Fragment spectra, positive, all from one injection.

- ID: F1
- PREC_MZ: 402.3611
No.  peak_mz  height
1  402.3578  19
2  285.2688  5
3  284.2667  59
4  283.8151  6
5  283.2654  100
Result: Tentatively 2-hexadecanoyloxyethyl-bis(2-hydroxyethyl)-methylazanium, CCCCCCCCCCCCCCCC(=O)OCC[N+](C)(CCO)CCO or a related isomer (C23H48NO4, [M]+). Estimated probability 0.70. Elutes at 8.2 min.
Fragment ions: 283.2654 = C18H35O2+; 402.3578 = C23H48NO4+ (precursor)
Candidates, with the chance of each: 2-hexadecanoyloxyethyl-bis(2-hydroxyethyl)-methylazanium, CCCCCCCCCCCCCCCC(=O)OCC[N+](C)(CCO)CCO as [M]+ (70%); 2-[2-[2-(methylamino)ethoxy]ethoxy]ethyl hexadecanoate, CCCCCCCCCCCCCCCC(=O)OCCOCCOCCNC as [M+H]+ (5%); not listed (25%)

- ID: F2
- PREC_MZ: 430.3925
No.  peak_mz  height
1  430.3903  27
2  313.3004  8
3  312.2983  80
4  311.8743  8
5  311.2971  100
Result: Tentatively bis(2-hydroxyethyl)-methyl-(2-octadecanoyloxyethyl)azanium, CCCCCCCCCCCCCCCCCC(=O)OCC[N+](C)(CCO)CCO or a related isomer (C25H52NO4, [M]+). Estimated probability 0.62. Elutes at 8.7 min.
Fragment ions: 311.2971 = C20H39O2+; 430.3903 = C25H52NO4+ (precursor)
Candidates, with the chance of each: bis(2-hydroxyethyl)-methyl-(2-octadecanoyloxyethyl)azanium, CCCCCCCCCCCCCCCCCC(=O)OCC[N+](C)(CCO)CCO as [M]+ (62%); 2-(2-prop-2-enoxyethoxy)ethyl octadecanoate, C=CCOCCOCCOC(=O)CCCCCCCCCCCCCCCCC as [M+NH4]+ (4%); 2-[2-[2-(methylamino)ethoxy]ethoxy]ethyl octadecanoate, CCCCCCCCCCCCCCCCCC(=O)OCCOCCOCCNC as [M+H]+ (3%); not listed (31%)

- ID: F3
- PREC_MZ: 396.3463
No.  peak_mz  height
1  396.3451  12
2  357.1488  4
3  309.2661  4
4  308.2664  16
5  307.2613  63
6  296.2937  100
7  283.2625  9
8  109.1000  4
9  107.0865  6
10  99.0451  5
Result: Likely formula C24H46NO3 ([M]+, ion C24H46NO3+). Likely class: Fatty Acyls. Estimated probability 0.82. Elutes at 8.1 min.
Fragment ions: 99.0451 = C5H7O2+; 107.0865 = C8H11+; 109.1000 = C8H13+; 283.2625 = C18H35O2+; 296.2937 = C19H38NO+; 307.2613 = C20H35O2+ (C4H11NO lost); 396.3451 = C24H46NO3+ (precursor)
Candidates, with the chance of each: CCCCCC=CCC=CCCCCCCCC(=O)OCC[N+](C)(C)CCO as [M]+ (in silico) (15%); CCCCCC=CCC=CCCCCCCCC(=O)OCCN(C)CCOC as [M+H]+ (3%); not listed (82%)

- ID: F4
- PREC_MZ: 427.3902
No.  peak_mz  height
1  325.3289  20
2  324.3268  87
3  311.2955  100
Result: Tentatively carboxymethyl-dimethyl-[3-(octadecanoylamino)propyl]azanium, CCCCCCCCCCCCCCCCCC(=O)NCCC[N+](C)(C)CC(=O)[O-] or a related isomer (C25H50N2O3, [M+H]+). Estimated probability 0.53. Elutes at 8.8 min.
Fragment ions: 311.2955 = C20H39O2+; 324.3268 = C21H42NO+
Candidates for C25H50N2O3 [M+H]+, with the chance of each: carboxymethyl-dimethyl-[3-(octadecanoylamino)propyl]azanium, CCCCCCCCCCCCCCCCCC(=O)NCCC[N+](C)(C)CC(=O)[O-] (53%); not listed (47%)

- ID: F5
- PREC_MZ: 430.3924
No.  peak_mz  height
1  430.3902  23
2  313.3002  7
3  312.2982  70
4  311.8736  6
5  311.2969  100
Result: Tentatively bis(2-hydroxyethyl)-methyl-(2-octadecanoyloxyethyl)azanium, CCCCCCCCCCCCCCCCCC(=O)OCC[N+](C)(CCO)CCO or a related isomer (C25H52NO4, [M]+). Estimated probability 0.62. Elutes at 8.7 min.
Fragment ions: 311.2969 = C20H39O2+; 430.3902 = C25H52NO4+ (precursor)
Candidates, with the chance of each: bis(2-hydroxyethyl)-methyl-(2-octadecanoyloxyethyl)azanium, CCCCCCCCCCCCCCCCCC(=O)OCC[N+](C)(CCO)CCO as [M]+ (62%); 2-(2-prop-2-enoxyethoxy)ethyl octadecanoate, C=CCOCCOCCOC(=O)CCCCCCCCCCCCCCCCC as [M+NH4]+ (4%); 2-[2-[2-(methylamino)ethoxy]ethoxy]ethyl octadecanoate, CCCCCCCCCCCCCCCCCC(=O)OCCOCCOCCNC as [M+H]+ (3%); not listed (31%)

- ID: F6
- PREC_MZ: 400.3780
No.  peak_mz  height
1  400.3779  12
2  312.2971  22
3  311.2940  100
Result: Tentatively 2-hydroxyethyl-dimethyl-(2-octadecanoyloxyethyl)azanium, CCCCCCCCCCCCCCCCCC(=O)OCC[N+](C)(C)CCO or a related isomer (C24H50NO3, [M]+). Estimated probability 0.59. Elutes at 9.1 min.
Fragment ions: 311.2940 = C20H39O2+ (C4H11NO lost); 400.3779 = C24H50NO3+ (precursor)
Candidates for C24H50NO3 [M]+, with the chance of each: 2-hydroxyethyl-dimethyl-(2-octadecanoyloxyethyl)azanium, CCCCCCCCCCCCCCCCCC(=O)OCC[N+](C)(C)CCO (59%); not listed (41%)

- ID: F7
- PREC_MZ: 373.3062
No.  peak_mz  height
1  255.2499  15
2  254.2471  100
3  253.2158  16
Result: Likely CCCCCCCCCCCCCC(=O)NCCN(CCO)CC(=O)O or a close isomer (C20H40N2O4, [M+H]+). Likely class: Carboxylic acids and derivatives. Estimated probability 0.80. Elutes at 7.2 min.
Fragment ions: 253.2158 = C16H29O2+; 254.2471 = C16H32NO+
Candidates for C20H40N2O4 [M+H]+, with the chance of each: CCCCCCCCCCCCCC(=O)NCCN(CCO)CC(=O)O (80%); not listed (20%)

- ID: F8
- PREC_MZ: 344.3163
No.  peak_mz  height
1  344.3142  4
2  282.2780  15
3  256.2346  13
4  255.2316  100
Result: Best ion formula, uncertain: C20H42NO3+. Estimated probability 0.74. Elutes at 7.7 min.
Fragment ions: 255.2316 = C16H31O2+ (C4H11NO lost); 282.2780 = C18H36NO+ (C2H6O2 lost); 344.3142 = C20H42NO3+ (precursor)

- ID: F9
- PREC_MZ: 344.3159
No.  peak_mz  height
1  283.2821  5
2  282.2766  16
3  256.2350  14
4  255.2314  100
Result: Best ion formula, uncertain: C20H42NO3+. Estimated probability 0.74. Elutes at 7.8 min.
Fragment ions: 255.2314 = C16H31O2+ (C4H11NO lost); 282.2766 = C18H36NO+ (C2H6O2 lost)

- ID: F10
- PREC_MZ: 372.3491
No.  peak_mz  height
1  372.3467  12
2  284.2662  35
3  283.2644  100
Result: Tentatively 2-hexadecanoyloxyethyl-(2-hydroxyethyl)-dimethylazanium, CCCCCCCCCCCCCCCC(=O)OCC[N+](C)(C)CCO or a related isomer (C22H46NO3, [M]+). Estimated probability 0.63. Elutes at 8.3 min.
Fragment ions: 283.2644 = C18H35O2+ (C4H11NO lost); 372.3467 = C22H46NO3+ (precursor)
Candidates for C22H46NO3 [M]+, with the chance of each: 2-hexadecanoyloxyethyl-(2-hydroxyethyl)-dimethylazanium, CCCCCCCCCCCCCCCC(=O)OCC[N+](C)(C)CCO (63%); not listed (37%)

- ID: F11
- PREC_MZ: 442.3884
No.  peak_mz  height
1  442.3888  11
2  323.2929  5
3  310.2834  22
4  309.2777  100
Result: Best ion formula, uncertain: C26H52NO4+. This scan alone may not settle the call. Estimated probability 0.86. Elutes at 8.7 min.
Fragment ions: 309.2777 = C20H37O2+; 323.2929 = C21H39O2+; 442.3888 = C26H52NO4+ (precursor)

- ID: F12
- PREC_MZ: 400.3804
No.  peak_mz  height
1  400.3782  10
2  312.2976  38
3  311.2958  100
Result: Tentatively 2-hydroxyethyl-dimethyl-(2-octadecanoyloxyethyl)azanium, CCCCCCCCCCCCCCCCCC(=O)OCC[N+](C)(C)CCO or a related isomer (C24H50NO3, [M]+). Estimated probability 0.59. Elutes at 8.9 min.
Fragment ions: 311.2958 = C20H39O2+ (C4H11NO lost); 400.3782 = C24H50NO3+ (precursor)
Candidates for C24H50NO3 [M]+, with the chance of each: 2-hydroxyethyl-dimethyl-(2-octadecanoyloxyethyl)azanium, CCCCCCCCCCCCCCCCCC(=O)OCC[N+](C)(C)CCO (59%); not listed (41%)

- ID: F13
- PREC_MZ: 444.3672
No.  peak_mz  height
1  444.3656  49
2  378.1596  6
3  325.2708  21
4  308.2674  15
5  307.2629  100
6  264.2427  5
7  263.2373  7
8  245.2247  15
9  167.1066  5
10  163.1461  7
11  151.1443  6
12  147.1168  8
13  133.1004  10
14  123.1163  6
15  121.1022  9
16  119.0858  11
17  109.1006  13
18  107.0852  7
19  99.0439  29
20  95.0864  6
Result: Fragments with one fitting formula: 121.1022 C9H13+, 95.0864 C7H11+. Elutes at 7.1 min.

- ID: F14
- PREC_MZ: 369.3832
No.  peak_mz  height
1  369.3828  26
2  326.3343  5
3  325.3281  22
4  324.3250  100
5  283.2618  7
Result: Likely Stearamidopropyl dimethylamine, CCCCCCCCCCCCCCCCCC(=O)NCCCN(C)C or a close isomer (C23H48N2O, [M+H]+). Likely class: Fatty Acyls. Estimated probability 0.80. Elutes at 8.6 min.
Fragment ions: 324.3250 = C21H42NO+ (C2H7N lost); 369.3828 = C23H49N2O+ (precursor)
Candidates for C23H48N2O [M+H]+, with the chance of each: Stearamidopropyl dimethylamine, CCCCCCCCCCCCCCCCCC(=O)NCCCN(C)C (80%); not listed (20%)

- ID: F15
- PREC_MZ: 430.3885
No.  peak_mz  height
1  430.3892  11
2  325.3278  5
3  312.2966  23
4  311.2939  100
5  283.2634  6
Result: Tentatively bis(2-hydroxyethyl)-methyl-(2-octadecanoyloxyethyl)azanium, CCCCCCCCCCCCCCCCCC(=O)OCC[N+](C)(CCO)CCO or a related isomer (C25H52NO4, [M]+). Estimated probability 0.61. Elutes at 8.9 min.
Fragment ions: 283.2634 = C18H35O2+; 311.2939 = C20H39O2+; 430.3892 = C25H52NO4+ (precursor)
Candidates, with the chance of each: bis(2-hydroxyethyl)-methyl-(2-octadecanoyloxyethyl)azanium, CCCCCCCCCCCCCCCCCC(=O)OCC[N+](C)(CCO)CCO as [M]+ (61%); 2-(2-prop-2-enoxyethoxy)ethyl octadecanoate, C=CCOCCOCCOC(=O)CCCCCCCCCCCCCCCCC as [M+NH4]+ (4%); 2-[2-[2-(methylamino)ethoxy]ethoxy]ethyl octadecanoate, CCCCCCCCCCCCCCCCCC(=O)OCCOCCOCCNC as [M+H]+ (3%); not listed (32%)

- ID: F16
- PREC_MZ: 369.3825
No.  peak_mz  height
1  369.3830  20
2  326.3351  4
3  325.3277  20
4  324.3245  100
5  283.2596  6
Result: Likely Stearamidopropyl dimethylamine, CCCCCCCCCCCCCCCCCC(=O)NCCCN(C)C or a close isomer (C23H48N2O, [M+H]+). Likely class: Fatty Acyls. Estimated probability 0.80. Elutes at 8.6 min.
Fragment ions: 324.3245 = C21H42NO+ (C2H7N lost); 369.3830 = C23H49N2O+ (precursor)
Candidates for C23H48N2O [M+H]+, with the chance of each: Stearamidopropyl dimethylamine, CCCCCCCCCCCCCCCCCC(=O)NCCCN(C)C (80%); not listed (20%)

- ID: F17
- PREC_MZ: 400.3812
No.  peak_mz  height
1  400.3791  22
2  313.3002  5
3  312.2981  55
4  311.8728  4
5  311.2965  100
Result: Tentatively 2-hydroxyethyl-dimethyl-(2-octadecanoyloxyethyl)azanium, CCCCCCCCCCCCCCCCCC(=O)OCC[N+](C)(C)CCO or a related isomer (C24H50NO3, [M]+). Estimated probability 0.59. Elutes at 8.9 min.
Fragment ions: 311.2965 = C20H39O2+ (C4H11NO lost); 400.3791 = C24H50NO3+ (precursor)
Candidates for C24H50NO3 [M]+, with the chance of each: 2-hydroxyethyl-dimethyl-(2-octadecanoyloxyethyl)azanium, CCCCCCCCCCCCCCCCCC(=O)OCC[N+](C)(C)CCO (59%); not listed (41%)

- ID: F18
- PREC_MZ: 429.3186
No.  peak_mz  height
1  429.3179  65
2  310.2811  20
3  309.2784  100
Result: Likely Laureth-5, CCCCCCCCCCCCOCCOCCOCCOCCOCCO or a close isomer (C22H46O6, [M+Na]+). This ion alone may not settle the call. Estimated probability 0.72. Elutes at 8.5 min.

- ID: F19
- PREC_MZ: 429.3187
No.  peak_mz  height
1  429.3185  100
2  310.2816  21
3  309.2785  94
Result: Likely Laureth-5, CCCCCCCCCCCCOCCOCCOCCOCCOCCO or a close isomer (C22H46O6, [M+Na]+). This ion alone may not settle the call. Estimated probability 0.72. Elutes at 8.5 min.

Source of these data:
Organism listed for the study: Homo sapiens
Mass spectrometer: maXis
Health: asthma
Material: child mattress dust
Dataset: Mattress Dust
Tags: asthma
